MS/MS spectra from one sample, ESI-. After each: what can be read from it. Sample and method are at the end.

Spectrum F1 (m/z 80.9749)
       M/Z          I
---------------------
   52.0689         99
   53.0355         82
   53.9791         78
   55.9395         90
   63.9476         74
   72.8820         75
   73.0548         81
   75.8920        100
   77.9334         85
Likely inorganic or metal-containing ion. Confidence 0.65. Eluted at 94 s. Energy setting: 57.

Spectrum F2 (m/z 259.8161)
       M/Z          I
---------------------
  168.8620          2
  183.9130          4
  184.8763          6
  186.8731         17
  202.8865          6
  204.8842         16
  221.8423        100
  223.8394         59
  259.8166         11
Likely inorganic or metal-containing ion. Confidence 0.80. Eluted at 93 s. Energy setting: 57.

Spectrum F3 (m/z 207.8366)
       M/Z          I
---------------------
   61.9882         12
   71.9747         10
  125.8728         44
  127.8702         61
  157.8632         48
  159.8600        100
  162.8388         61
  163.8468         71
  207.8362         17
Likely inorganic or metal-containing ion. Confidence 0.80. Eluted at 93 s. Energy setting: 57.

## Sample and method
Organism or sample type: Homo sapiens
Mass spectrometer: Thermo Q Exactive HF hybrid Orbitrap
Sample: material: A549 cells; strain: A549; time: 4 days; treatment: mock infection (DMEM only); genotype: Human
Study: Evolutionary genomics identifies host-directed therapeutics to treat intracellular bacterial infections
